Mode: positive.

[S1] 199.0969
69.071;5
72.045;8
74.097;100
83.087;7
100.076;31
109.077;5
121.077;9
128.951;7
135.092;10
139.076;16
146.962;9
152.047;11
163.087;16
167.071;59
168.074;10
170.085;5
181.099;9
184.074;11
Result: Likely formula C10H14O4 ([M+H]+, ion C10H15O4+). Retention 503 s.

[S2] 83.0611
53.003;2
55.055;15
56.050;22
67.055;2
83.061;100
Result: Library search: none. Formula: undetermined. Mass differences fit HCN to 56.050. Retention 503 s.

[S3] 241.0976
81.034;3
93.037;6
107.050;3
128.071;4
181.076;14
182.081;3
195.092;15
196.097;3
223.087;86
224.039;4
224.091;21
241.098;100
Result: [M+H]+ of C14H12N2O2; best candidate, uncertain: O=C(O)CCc1nccc2c1[nH]c1ccccc12. Retention 503 s.
Ranked candidates for C14H12N2O2 [M+H]+: O=C(O)CCc1nccc2c1[nH]c1ccccc12 0.51; 1-[3-(hydroxymethyl)-9H-pyrido[3,4-b]indol-1-yl]ethanone, CC(=O)c1nc(CO)cc2c1[nH]c1ccccc12 0.08; 3-(5H-pyrido[4,3-b]indol-6-yl)propanoic acid, O=C(O)CCc1cccc2c1[nH]c1ccncc12 0.03; none of these 0.38
Peak assignments: 181.076: C12H9N2+ (loss of C2H4O2); 195.092: C13H11N2+ (loss of CH2O2); 223.087: C14H11N2O+ (loss of H2O); 241.098: C14H13N2O2+ precursor

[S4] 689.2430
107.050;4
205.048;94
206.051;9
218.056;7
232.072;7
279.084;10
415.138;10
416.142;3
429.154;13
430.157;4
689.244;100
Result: Likely formula C32H42O15 ([M+Na]+, ion C32H42NaO15+). Retention 501 s.
Ranked candidates for C32H42O15 [M+Na]+: COc1cc(C(O)C(CO)Oc2c(OC)cc(C(O)C(CO)Oc3c(OC)cc(C(O)C(O)CO)cc3OC)cc2OC)ccc1O (in silico) 0.13; none of these 0.87
Peak assignments: 107.050: C7H7O+; 205.048: C9H10NaO4+; 415.138: C20H24NaO8+; 429.154: C21H26NaO8+; 689.244: C32H42NaO15+ precursor

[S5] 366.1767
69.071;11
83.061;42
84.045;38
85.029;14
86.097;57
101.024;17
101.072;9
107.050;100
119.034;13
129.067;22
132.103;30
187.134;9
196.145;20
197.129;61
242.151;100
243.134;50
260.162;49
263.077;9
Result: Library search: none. Formula: undetermined. By mass alone: 132.103 C6H14NO2+, 129.067 C5H9N2O2+, 119.034 C4H7O4+, 107.050 C7H7O+, 101.072 C4H9N2O+, 101.024 C4H5O3+, 86.097 C5H12N+, 85.029 C4H5O2+, 84.045 C4H6NO+, 83.061 C4H7N2+, 69.071 C5H9+. Often a marker: 86.097 (leucine or isoleucine immonium), 84.045 (glutamate or glutamine fragment); isomers are possible. Retention 503 s.

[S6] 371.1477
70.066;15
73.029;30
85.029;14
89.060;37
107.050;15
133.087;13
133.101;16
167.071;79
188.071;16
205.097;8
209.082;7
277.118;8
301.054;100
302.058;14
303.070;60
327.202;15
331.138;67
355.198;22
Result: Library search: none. Formula: undetermined. By mass alone: 133.087 C6H13O3+, 107.050 C7H7O+, 89.060 C4H9O2+, 85.029 C4H5O2+, 73.029 C3H5O2+, 70.066 C4H8N+. Often a marker: 89.060 (polyethylene glycol unit); isomers are possible. Retention 501 s.

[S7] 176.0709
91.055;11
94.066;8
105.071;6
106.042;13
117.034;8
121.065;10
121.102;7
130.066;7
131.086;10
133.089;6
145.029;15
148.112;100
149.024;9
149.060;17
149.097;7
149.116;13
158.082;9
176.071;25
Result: Ion formula probably C10H10NO2+. Retention 498 s.

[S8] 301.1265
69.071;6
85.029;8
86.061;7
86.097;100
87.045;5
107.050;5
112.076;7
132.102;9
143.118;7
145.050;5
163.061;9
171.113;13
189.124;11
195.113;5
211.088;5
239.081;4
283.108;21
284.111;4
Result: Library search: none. Ranked ion formulas (unconfirmed): C10H17N6O5+ 0.11. By mass alone: 171.113 C8H15N2O2+, 163.061 C6H11O5+, 143.118 C7H15N2O+, 132.102 C6H14NO2+, 112.076 C6H10NO+, 107.050 C7H7O+, 87.045 C4H7O2+, 86.097 C5H12N+, 86.061 C4H8NO+, 85.029 C4H5O2+. Often a marker: 86.097 (leucine or isoleucine immonium); isomers are possible. Retention 498 s.

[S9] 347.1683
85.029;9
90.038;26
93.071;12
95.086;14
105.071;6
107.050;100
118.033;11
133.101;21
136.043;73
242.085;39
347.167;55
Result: The ion is C14H28NaO8+. This ion alone may not settle the call. Retention 497 s.

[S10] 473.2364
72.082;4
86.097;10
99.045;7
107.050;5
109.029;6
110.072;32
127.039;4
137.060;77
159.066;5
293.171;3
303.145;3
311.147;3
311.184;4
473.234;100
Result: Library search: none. Formula: undetermined. By mass alone: 159.066 C7H11O4+, 110.072 C5H8N3+, 109.029 C6H5O2+, 107.050 C7H7O+, 99.045 C5H7O2+, 86.097 C5H12N+, 72.082 C4H10N+. Often a marker: 110.072 (histidine immonium); isomers are possible. Retention 501 s.

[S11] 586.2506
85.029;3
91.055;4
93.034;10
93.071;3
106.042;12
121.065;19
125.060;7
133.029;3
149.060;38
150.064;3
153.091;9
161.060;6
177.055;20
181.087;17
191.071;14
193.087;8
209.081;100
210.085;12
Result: [M+NH4]+ of C27H36O13; a weak lead is Citrusin B, COc1cc(C(O)C(CO)Oc2c(OC)cc(C=CCO)cc2OC)ccc1OC1OC(CO)C(O)C(O)C1O or something close to it. Retention 500 s.
Ranked candidates for C27H36O13 [M+NH4]+: Citrusin B, COc1cc(C(O)C(CO)Oc2c(OC)cc(C=CCO)cc2OC)ccc1OC1OC(CO)C(O)C(O)C1O 0.30; Guaiacylglycerol beta-sinapyl ether 7-O-glucoside, COc1cc(C(OC2OC(CO)C(O)C(O)C2O)C(CO)Oc2c(OC)cc(C=CCO)cc2OC)ccc1O 0.11; COc1cc(C(O)C(CO)Oc2c(OC)cc(C=CCOC3OC(CO)C(O)C(O)C3O)cc2OC)ccc1O 0.03; none of these 0.56
Peak assignments: 93.034: C6H5O+; 106.042: C7H6O+•; 121.065: C8H9O+; 125.060: C7H9O2+; 149.060: C9H9O2+; 153.091: C9H13O2+; 161.060: C10H9O2+; 177.055: C10H9O3+; 181.087: C10H13O3+; 191.071: C11H11O3+; 193.087: C11H13O3+; 209.081: C11H13O4+

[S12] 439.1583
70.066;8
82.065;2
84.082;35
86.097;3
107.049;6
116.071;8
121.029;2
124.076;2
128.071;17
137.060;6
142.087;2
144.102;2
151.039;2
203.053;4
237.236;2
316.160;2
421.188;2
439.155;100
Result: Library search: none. Formula: undetermined. By mass alone: 142.087 C7H12NO2+, 128.071 C6H10NO2+, 124.076 C7H10NO+, 86.097 C5H12N+, 84.082 C5H10N+, 82.065 C5H8N+, 70.066 C4H8N+. Often a marker: 84.082 (lysine or pipecolate immonium), 70.066 (proline immonium); isomers are possible. Retention 497 s.

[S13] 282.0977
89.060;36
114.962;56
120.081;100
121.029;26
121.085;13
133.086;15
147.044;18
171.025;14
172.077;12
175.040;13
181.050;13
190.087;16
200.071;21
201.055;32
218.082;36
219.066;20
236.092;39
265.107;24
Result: [M+H]+ of C13H15NO6; probably 2-[(1-carboxy-2-phenylethyl)amino]butanedioic acid, O=C(O)CC(NC(Cc1ccccc1)C(=O)O)C(=O)O or a near isomer. Likely class: Carboxylic acids and derivatives. Retention 497 s.
Peak assignments: 89.060: C4H9O2+; 120.081: C8H10N+; 121.029: C7H5O2+; 147.044: C9H7O2+; 172.077: C11H10NO+; 175.040: C10H7O3+; 181.050: C9H9O4+; 190.087: C11H12NO2+ (loss of C2H4O4); 200.071: C12H10NO2+ (loss of CH6O4); 201.055: C12H9O3+ (loss of CH7NO3); 218.082: C12H12NO3+ (loss of CH2O2 + H2O); 219.066: C12H11O4+ (loss of CH5NO2); 236.092: C12H14NO4+ (loss of CH2O2)

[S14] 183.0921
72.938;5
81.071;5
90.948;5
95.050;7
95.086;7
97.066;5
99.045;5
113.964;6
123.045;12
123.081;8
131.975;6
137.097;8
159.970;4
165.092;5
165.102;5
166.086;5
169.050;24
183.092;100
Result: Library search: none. Formula: undetermined. Retention 501 s.

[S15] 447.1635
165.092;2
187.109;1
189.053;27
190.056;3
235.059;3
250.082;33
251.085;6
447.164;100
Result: [M+Na]+ of C21H28O9; best candidate, uncertain: COc1cc(C(O)C(CO)Oc2c(OC)cc(CC(O)CO)cc2OC)ccc1O. Retention 502 s.
Ranked candidates for C21H28O9 [M+Na]+: COc1cc(C(O)C(CO)Oc2c(OC)cc(CC(O)CO)cc2OC)ccc1O 0.66; COc1cc(C(O)C(CO)Oc2c(OC)cc(C(C)O)cc2OC)cc(OC)c1O 0.07; none of these 0.27
Peak assignments: 165.092: C10H13O2+; 189.053: C9H10NaO3+; 235.059: C10H12NaO5+; 250.082: C11H15NaO5+•; 447.164: C21H28NaO9+ precursor

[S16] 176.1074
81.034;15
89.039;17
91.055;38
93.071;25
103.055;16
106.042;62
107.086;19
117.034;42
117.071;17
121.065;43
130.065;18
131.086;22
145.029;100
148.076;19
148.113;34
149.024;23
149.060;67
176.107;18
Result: Ion formula probably C11H14NO+. Retention 501 s.
Peak assignments: 81.034: C5H5O+ (loss of C6H9N); 89.039: C7H5+ (loss of C4H9NO); 91.055: C7H7+ (loss of C4H7NO); 93.071: C7H9+ (loss of C4H5NO); 103.055: C8H7+ (loss of C3H7NO); 106.042: C7H6O+•; 107.086: C8H11+ (loss of C3H3NO); 117.034: C8H5O+ (loss of C3H9N); 117.071: C9H9+ (loss of C2H5NO); 121.065: C8H9O+ (loss of C3H5N); 130.065: C9H8N+ (loss of C2H6O); 131.086: C10H11+ (loss of CH3NO); 148.076: C9H10NO+ (loss of C2H4); 148.113: C10H14N+ (loss of CO); 176.107: C11H14NO+ precursor

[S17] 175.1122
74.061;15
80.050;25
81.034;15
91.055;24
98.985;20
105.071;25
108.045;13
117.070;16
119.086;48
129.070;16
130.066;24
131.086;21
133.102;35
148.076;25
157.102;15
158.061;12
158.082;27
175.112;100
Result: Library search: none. Formula: undetermined. Mass differences fit H2O to 157.102, C2H2O to 133.102, C2H6O to 129.070. By mass alone: 157.102 C12H13+, 133.102 C10H13+, 131.086 C10H11+, 130.066 C9H8N+, 129.070 C10H9+, 119.086 C9H11+, 117.070 C9H9+, 105.071 C8H9+, 91.055 C7H7+, 81.034 C5H5O+. Often a marker: 130.066 (indole methylene), 91.055 (benzyl or tropylium); isomers are possible. Retention 504 s.

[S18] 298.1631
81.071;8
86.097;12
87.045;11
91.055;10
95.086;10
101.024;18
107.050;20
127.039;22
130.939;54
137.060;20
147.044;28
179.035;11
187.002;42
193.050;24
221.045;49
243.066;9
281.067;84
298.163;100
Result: The ion is C13H25NNaO5+. This ion alone may not settle the call. Retention 495 s.

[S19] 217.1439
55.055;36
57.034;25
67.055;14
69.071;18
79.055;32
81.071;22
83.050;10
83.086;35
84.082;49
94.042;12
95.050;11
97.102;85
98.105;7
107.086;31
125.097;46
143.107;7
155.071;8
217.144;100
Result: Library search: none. Formula: undetermined. By mass alone: 143.107 C8H15O2+, 125.097 C8H13O+, 97.102 C7H13+, 84.082 C5H10N+, 83.086 C6H11+, 83.050 C5H7O+, 81.071 C6H9+, 69.071 C5H9+. Often a marker: 84.082 (lysine or pipecolate immonium); isomers are possible. Retention 503 s.

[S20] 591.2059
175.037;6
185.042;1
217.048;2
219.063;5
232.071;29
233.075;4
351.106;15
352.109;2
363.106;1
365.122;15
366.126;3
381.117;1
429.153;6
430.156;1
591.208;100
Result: [M+Na]+ of C27H36O13; a weak lead is Citrusin B, COc1cc(C(O)C(CO)Oc2c(OC)cc(C=CCO)cc2OC)ccc1OC1OC(CO)C(O)C(O)C1O or something close to it. Retention 500 s.
Ranked candidates for C27H36O13 [M+Na]+: Citrusin B, COc1cc(C(O)C(CO)Oc2c(OC)cc(C=CCO)cc2OC)ccc1OC1OC(CO)C(O)C(O)C1O 0.60; none of these 0.40
Peak assignments: 175.037: C8H8NaO3+; 217.048: C10H10NaO4+; 219.063: C10H12NaO4+; 232.071: C11H13NaO4+•; 351.106: C15H20NaO8+; 363.106: C16H20NaO8+; 365.122: C16H22NaO8+; 381.117: C16H22NaO9+; 429.153: C21H26NaO8+; 591.208: C27H36NaO13+ precursor

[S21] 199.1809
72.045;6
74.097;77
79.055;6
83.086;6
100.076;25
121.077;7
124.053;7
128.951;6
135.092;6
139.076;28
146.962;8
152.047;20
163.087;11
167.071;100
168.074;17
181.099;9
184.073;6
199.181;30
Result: The ion is C11H23N2O+. This scan alone may not settle the call. Much of the strong signal is not assigned to this ion. Retention 502 s.

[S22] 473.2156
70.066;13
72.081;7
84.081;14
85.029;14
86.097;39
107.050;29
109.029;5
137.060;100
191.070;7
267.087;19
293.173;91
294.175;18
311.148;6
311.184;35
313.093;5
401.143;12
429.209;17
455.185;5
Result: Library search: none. Formula: undetermined. By mass alone: 109.029 C6H5O2+, 107.050 C7H7O+, 86.097 C5H12N+, 85.029 C4H5O2+, 84.081 C5H10N+, 72.081 C4H10N+, 70.066 C4H8N+. Often a marker: 86.097 (leucine or isoleucine immonium); isomers are possible. Retention 497 s.

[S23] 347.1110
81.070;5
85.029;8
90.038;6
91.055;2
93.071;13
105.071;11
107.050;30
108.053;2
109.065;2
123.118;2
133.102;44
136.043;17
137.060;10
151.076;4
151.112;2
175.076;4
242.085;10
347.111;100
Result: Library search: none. Formula: undetermined. By mass alone: 133.102 C10H13+, 107.050 C7H7O+, 105.071 C8H9+, 93.071 C7H9+, 85.029 C4H5O2+, 81.070 C6H9+. Retention 500 s.

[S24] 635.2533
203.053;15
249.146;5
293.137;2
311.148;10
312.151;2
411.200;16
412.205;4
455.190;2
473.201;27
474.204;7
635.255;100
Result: Likely formula C26H44O16 ([M+Na]+, ion C26H44NaO16+). This scan alone may not settle the call. Retention 502 s.
Ranked candidates for C26H44O16 [M+Na]+: CC(CC=CCC(C)C(CC(=O)O)OC1OC(CO)C(O)C(O)C1O)C(CC(=O)O)OC1OC(CO)C(O)C(O)C1O 0.15; none of these 0.85
Peak assignments: 203.053: C6H12NaO6+; 293.137: C14H22NaO5+; 311.148: C14H24NaO6+; 411.200: C19H32NaO8+; 455.190: C20H32NaO10+; 473.201: C20H34NaO11+; 635.255: C26H44NaO16+ precursor

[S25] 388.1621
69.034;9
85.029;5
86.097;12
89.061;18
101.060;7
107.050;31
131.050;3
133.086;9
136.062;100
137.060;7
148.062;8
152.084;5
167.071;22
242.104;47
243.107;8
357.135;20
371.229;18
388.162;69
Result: [M+H]+ of C18H21N5O5; probably COc1ccc(CNc2ncnc3c2ncn3C2OC(CO)C(O)C2O)cc1 or a near isomer. Retention 504 s.
Peak assignments: 69.034: C4H5O+; 85.029: C4H5O2+; 86.097: C5H12N+; 101.060: C5H9O2+; 107.050: C7H7O+; 136.062: C5H6N5+; 137.060: C8H9O2+; 167.071: C9H11O3+; 242.104: C12H12N5O+; 388.162: C18H22N5O5+ precursor

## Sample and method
Organism or sample type: Cyrtopodium glutiniferum
Instrument: Q Exactive Plus
Preparation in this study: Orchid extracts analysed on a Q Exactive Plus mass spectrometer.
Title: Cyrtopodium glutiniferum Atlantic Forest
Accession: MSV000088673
